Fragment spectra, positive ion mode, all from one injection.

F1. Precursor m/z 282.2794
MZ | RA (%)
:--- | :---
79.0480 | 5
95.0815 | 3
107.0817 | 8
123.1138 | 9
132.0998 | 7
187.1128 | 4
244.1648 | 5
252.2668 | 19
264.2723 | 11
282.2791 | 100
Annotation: Tentative composition C18H36NO+. tR 4.3 min.

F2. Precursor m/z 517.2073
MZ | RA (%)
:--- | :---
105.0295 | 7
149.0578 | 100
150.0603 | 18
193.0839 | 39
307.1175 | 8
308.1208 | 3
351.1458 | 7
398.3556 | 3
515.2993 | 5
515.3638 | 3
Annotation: Tentative composition C27H33O10+. tR 4.4 min.
Fragment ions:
149.0578 C9H9O2+
193.0839 C11H13O3+
307.1175 C16H19O6+
351.1458 C18H23O7+ (loss of C9H10O3)
Chance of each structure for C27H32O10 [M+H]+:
O=C(CCCC(=O)OCCOCCOC(=O)c1ccccc1)OCCOCCOC(=O)c1ccccc1 (in silico) 15%
CC(C)(C(=O)OCCOCCOC(=O)c1ccccc1)C(=O)OCCOCCOC(=O)c1ccccc1 (in silico) 3%
none of these 82%

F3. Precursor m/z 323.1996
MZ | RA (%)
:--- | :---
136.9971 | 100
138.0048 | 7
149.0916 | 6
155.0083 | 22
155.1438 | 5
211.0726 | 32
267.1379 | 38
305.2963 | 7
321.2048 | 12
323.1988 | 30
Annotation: Tentative composition C15H32O5P+. A better scan would help confirm this. tR 4.4 min.

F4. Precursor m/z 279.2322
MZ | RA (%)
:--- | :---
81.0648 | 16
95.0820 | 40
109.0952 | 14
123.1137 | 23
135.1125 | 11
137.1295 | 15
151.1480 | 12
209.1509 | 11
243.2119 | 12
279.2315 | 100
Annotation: Composition C18H31O2+; not identified further. tR 4.4 min.

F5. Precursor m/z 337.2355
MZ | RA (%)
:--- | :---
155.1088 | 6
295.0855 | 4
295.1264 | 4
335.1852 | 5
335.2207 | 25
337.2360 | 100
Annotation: Tentative composition C18H34NaO4+. A better scan would help confirm this. tR 4.4 min.

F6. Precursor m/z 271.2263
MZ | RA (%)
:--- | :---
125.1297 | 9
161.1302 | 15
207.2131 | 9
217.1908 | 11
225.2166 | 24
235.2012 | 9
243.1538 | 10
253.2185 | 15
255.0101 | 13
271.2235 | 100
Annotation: Tentative composition C16H31O3+. tR 4.5 min.

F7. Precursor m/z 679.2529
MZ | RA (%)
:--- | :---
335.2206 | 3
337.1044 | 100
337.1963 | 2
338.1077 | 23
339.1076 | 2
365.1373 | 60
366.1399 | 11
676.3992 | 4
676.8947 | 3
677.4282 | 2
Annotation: Tentative composition C38H40NaO10+. This ion alone may not settle the call. tR 4.5 min.

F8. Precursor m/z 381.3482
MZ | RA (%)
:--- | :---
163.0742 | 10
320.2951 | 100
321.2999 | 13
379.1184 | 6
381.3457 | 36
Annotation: [M+H]+ of C23H44N2O2; a weak lead is CCCCCC=CCC=CCCCCCCCC(=O)NCCC[N+](C)(C)[O-] or something close to it. tR 4.5 min.
Fragment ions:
163.0742 C10H11O2+
320.2951 C21H38NO+ (loss of C2H7NO)
381.3457 precursor
Chance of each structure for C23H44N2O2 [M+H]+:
CCCCCC=CCC=CCCCCCCCC(=O)NCCC[N+](C)(C)[O-] 66%
none of these 34%

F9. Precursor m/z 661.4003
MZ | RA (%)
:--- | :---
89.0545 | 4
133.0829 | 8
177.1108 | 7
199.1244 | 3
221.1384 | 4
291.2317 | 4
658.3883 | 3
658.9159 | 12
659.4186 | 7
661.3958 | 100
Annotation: Tentative composition C30H61O15+. tR 4.6 min.

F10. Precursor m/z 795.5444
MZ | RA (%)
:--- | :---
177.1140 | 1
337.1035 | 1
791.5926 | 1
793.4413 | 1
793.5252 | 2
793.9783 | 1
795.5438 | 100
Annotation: Tentative composition C39H80NaO14+. This ion alone may not settle the call. tR 4.8 min.

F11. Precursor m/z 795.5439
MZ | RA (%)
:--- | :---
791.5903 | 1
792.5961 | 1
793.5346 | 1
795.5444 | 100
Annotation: Tentative composition C39H80NaO14+. This ion alone may not settle the call. tR 4.8 min.

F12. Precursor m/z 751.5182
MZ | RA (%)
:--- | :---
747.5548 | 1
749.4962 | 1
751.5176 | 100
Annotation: Composition C37H76NaO13+; not identified further. This ion alone may not settle the call. tR 4.8 min.

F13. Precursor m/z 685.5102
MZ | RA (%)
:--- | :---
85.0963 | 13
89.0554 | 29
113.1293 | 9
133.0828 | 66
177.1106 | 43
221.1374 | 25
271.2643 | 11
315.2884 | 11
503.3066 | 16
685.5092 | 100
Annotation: Composition C35H73O12+; not identified further. tR 4.8 min.

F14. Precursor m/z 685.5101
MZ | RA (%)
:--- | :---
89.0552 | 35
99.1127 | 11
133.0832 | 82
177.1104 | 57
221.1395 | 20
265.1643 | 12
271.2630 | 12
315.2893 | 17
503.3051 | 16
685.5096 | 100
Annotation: Composition C35H73O12+; not identified further. tR 4.8 min.

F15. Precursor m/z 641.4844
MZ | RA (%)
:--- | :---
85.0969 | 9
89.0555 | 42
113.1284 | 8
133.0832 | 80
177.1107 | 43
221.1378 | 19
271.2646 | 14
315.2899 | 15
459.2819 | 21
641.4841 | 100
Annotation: Tentative composition C33H69O11+. A better scan would help confirm this. tR 4.8 min.

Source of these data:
Organism or sample type: Homo sapiens
MS platform: maXis
Study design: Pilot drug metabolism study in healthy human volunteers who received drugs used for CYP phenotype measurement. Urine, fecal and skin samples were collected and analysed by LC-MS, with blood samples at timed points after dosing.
Run details: material: skin; clinical group: healthy
Data set: DrugMetabolism
Tags: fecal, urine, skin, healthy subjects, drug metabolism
